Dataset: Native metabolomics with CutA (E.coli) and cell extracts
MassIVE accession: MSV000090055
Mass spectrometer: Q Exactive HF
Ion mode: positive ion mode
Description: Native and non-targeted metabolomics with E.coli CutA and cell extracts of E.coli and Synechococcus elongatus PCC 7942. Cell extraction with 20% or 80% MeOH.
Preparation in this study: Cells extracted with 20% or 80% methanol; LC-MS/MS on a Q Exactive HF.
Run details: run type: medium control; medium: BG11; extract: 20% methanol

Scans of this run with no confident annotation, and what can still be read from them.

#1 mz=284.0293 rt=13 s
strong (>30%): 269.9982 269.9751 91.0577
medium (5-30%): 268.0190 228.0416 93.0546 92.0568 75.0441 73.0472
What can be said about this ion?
Fragments with one fitting formula: 93.0546 C3H9O3+, 75.0441 C3H7O2+. No confident formula. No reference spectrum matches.

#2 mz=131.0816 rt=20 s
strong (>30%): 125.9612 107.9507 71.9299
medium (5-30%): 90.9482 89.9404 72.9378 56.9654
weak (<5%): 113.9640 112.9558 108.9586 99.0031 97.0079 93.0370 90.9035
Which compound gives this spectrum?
Tentative composition C5H11N2O2+. Another ion of the same compound would help confirm this. Some main peaks are unassigned, so the spectrum may be mixed.

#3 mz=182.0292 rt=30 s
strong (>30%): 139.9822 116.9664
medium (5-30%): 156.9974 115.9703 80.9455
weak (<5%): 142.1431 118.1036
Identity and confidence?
Likely inorganic or metal-containing ion. Estimated probability 0.80.

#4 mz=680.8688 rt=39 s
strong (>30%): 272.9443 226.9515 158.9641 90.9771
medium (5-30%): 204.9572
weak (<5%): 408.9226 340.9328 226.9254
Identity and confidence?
Likely inorganic or metal-containing ion. Estimated probability 0.80.

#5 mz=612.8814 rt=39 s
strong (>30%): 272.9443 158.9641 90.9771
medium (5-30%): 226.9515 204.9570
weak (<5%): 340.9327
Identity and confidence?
Likely inorganic or metal-containing ion. Estimated probability 0.80.

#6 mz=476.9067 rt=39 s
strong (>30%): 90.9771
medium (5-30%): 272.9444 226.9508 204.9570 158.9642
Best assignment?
Likely inorganic or metal-containing ion. Estimated probability 0.80.

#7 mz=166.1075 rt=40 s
strong (>30%): 166.1075 [C6H16NO4+ precursor] 118.0865 [C5H12NO2+ (loss of CH4O2)]
medium (5-30%): 148.0967 [C6H14NO3+ (loss of H2O)] 74.0607 [C3H8NO+ (loss of C3H8O3)] 58.0659 [C3H8N+] 56.0502 [C3H6N+]
weak (<5%): 130.0859 124.0873 122.0818 [C4H12NO3+ (loss of C2H4O)] 100.0763 86.0606 68.0501 62.0606 [C2H8NO+] 60.0451
Best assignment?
[M+H]+ of C6H15NO4; best candidate, uncertain: 2-hydroxy-N,N-bis(2-hydroxyethyl)ethanamine oxide, [O-][N+](CCO)(CCO)CCO. Class: Organonitrogen compounds. Estimated probability 0.62.
Ranked candidates for C6H15NO4 [M+H]+: 2-hydroxy-N,N-bis(2-hydroxyethyl)ethanamine oxide, [O-][N+](CCO)(CCO)CCO, p=0.62; other, p=0.38

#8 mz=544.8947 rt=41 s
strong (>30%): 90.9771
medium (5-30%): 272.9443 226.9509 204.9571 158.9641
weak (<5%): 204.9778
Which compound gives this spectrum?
Likely inorganic or metal-containing ion. Estimated probability 0.80.

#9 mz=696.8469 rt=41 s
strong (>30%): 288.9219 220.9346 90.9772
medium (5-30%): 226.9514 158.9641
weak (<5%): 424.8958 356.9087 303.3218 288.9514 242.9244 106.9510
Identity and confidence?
Likely inorganic or metal-containing ion. Estimated probability 0.80.

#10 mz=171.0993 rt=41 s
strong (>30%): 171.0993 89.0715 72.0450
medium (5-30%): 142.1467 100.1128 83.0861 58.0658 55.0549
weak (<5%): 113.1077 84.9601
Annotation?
No confident formula. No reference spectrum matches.

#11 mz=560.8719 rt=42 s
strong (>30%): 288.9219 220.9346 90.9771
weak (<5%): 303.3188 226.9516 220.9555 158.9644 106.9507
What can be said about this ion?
Likely inorganic or metal-containing ion. Estimated probability 0.80.

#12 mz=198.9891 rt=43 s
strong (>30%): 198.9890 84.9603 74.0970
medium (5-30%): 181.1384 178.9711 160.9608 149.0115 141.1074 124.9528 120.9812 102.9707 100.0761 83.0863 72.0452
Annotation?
No confident formula. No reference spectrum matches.

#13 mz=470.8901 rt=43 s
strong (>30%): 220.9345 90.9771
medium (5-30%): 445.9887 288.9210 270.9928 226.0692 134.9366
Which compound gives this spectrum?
Likely inorganic or metal-containing ion. Estimated probability 0.80.

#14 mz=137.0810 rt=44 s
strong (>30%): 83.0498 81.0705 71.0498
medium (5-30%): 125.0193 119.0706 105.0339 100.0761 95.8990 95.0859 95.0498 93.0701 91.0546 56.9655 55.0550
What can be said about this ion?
Ion C5H13O4+, likely [M+H]+ of C5H12O4; structure open.

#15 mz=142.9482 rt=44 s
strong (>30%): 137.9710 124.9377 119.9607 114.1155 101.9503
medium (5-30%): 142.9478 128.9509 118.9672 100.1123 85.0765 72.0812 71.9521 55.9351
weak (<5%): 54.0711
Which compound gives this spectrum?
Likely inorganic or metal-containing ion. Estimated probability 0.80.

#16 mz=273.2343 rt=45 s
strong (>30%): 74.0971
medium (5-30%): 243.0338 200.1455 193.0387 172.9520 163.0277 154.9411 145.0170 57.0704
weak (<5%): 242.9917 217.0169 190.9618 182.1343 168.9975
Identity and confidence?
Fragments with one fitting formula: 74.0971 C4H12N+, 57.0704 C4H9+. No confident formula. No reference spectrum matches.

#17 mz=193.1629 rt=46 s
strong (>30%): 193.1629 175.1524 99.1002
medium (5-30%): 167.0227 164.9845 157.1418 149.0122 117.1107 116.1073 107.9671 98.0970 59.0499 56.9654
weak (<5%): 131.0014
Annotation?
The ion is C9H22NO3+. The selected precursor is its M+1 isotope peak.

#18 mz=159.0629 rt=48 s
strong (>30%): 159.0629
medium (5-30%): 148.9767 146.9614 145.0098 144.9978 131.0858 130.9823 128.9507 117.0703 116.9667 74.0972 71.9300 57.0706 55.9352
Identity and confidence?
The ion is C5H12NaO4+. Another ion of the same compound would help confirm this.

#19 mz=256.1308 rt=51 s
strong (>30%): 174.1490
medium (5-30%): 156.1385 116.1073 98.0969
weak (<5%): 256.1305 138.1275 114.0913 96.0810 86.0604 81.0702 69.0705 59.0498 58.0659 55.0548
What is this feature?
Fragments with one fitting formula: 174.1490 C9H20NO2+, 156.1385 C9H18NO+, 116.1073 C6H14NO+, 98.0969 C6H12N+. Candidate ion formulas, none certain: C9H23NO5P+, score 0.17; C11H23KNO3+, score 0.09. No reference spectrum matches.

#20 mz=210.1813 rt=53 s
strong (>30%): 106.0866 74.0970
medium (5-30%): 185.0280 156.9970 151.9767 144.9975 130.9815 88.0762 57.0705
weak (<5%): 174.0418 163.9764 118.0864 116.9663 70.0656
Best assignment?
Fragments with one fitting formula: 106.0866 C4H12NO2+, 74.0970 C4H12N+. No confident formula. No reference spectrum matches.

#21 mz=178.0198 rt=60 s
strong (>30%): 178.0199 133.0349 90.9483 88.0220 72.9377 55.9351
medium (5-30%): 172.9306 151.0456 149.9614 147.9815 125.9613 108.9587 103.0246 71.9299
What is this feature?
Likely inorganic or metal-containing ion. Estimated probability 0.80.

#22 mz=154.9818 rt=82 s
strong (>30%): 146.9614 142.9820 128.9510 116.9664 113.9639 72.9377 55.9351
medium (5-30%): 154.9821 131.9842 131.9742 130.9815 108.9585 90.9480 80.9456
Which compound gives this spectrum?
Likely inorganic or metal-containing ion. Estimated probability 0.80.

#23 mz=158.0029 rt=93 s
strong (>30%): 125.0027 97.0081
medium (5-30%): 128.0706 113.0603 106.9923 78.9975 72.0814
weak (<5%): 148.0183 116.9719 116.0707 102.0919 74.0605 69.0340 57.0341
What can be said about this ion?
No confident formula. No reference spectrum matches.

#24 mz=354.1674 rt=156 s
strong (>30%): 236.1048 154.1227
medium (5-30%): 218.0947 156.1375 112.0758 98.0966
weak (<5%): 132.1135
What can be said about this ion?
Candidate ion formulas, none certain: C14H29NO7P+, score 0.64. Under C14H29NO7P+: assigned ions: 236.1048 C9H19NO4P+, 218.0947 C9H17NO3P+, 154.1227 C9H16NO+, 112.0758 C6H10NO+, 98.0966 C6H12N+. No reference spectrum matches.

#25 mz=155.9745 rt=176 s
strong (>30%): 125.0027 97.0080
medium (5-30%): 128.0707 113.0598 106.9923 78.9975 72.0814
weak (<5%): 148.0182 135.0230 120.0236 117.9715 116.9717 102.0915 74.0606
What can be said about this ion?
No confident formula. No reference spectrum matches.

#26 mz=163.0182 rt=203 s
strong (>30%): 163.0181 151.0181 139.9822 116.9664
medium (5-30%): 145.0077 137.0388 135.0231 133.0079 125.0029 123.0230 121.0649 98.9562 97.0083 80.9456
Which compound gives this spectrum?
Neutral losses: H2O to 145.0077. No confident formula. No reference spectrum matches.

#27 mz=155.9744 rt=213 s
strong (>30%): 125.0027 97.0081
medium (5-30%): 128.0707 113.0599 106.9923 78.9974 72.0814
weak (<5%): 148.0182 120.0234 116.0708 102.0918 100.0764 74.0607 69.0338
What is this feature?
No confident formula. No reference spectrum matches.

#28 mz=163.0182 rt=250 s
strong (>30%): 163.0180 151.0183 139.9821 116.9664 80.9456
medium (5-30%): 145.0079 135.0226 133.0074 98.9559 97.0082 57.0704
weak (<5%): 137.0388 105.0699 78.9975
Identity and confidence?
Neutral losses: H2O to 145.0079. No confident formula. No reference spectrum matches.

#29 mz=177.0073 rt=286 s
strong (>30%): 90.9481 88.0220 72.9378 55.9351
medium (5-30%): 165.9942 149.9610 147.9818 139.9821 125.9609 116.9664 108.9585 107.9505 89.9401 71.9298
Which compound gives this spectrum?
Likely inorganic or metal-containing ion. Estimated probability 0.80.
